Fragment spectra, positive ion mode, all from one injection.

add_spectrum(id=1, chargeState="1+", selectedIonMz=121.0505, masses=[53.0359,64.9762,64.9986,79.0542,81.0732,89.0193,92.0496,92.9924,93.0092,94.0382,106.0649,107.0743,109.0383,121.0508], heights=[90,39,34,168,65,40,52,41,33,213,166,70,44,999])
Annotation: Likely formula C5H4N4 ([M+H]+, ion C5H5N4+). Eluted at 18.6 min.

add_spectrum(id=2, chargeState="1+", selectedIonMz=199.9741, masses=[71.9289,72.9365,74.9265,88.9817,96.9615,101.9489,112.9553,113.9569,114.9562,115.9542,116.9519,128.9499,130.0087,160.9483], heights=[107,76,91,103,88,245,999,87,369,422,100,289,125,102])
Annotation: Reads as inorganic or metal-containing ion. Eluted at 19.8 min.

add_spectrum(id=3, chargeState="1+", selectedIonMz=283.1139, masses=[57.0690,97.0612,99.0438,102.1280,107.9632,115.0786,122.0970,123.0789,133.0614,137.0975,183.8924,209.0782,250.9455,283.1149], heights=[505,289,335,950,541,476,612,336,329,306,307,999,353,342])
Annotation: Fragments with one fitting formula: 122.0970 C8H12N+, 57.0690 C4H9+. Eluted at 18.4 min.

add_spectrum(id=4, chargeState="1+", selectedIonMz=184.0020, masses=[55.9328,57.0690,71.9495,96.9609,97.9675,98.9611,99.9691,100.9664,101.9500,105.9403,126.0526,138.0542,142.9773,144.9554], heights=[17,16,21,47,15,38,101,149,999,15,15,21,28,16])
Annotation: Reads as inorganic or metal-containing ion. Eluted at 19.1 min.

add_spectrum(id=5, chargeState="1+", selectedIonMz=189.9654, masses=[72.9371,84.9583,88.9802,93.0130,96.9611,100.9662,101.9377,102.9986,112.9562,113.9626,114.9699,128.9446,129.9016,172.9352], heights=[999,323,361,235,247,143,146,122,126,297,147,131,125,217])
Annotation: No confident match or formula. Eluted at 18.8 min.

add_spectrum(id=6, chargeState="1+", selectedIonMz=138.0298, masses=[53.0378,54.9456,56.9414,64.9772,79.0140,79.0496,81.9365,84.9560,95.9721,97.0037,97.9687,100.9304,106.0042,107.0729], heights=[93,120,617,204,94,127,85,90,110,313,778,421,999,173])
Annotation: Reads as inorganic or metal-containing ion. Eluted at 18.3 min.

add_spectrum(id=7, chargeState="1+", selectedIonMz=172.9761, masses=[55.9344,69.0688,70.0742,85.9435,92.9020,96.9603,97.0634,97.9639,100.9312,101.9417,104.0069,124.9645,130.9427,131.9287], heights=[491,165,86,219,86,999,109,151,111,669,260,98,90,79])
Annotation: Not annotated. Eluted at 18.4 min.

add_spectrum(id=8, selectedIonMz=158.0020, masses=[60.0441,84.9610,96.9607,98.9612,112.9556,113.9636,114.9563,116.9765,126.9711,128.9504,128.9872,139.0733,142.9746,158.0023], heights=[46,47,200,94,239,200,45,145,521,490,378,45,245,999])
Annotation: Reads as inorganic or metal-containing ion. Eluted at 19.0 min.

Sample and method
Species named by the depositors: Homo sapiens
Acquired on: 6545 Q-TOF LC/MS
Project: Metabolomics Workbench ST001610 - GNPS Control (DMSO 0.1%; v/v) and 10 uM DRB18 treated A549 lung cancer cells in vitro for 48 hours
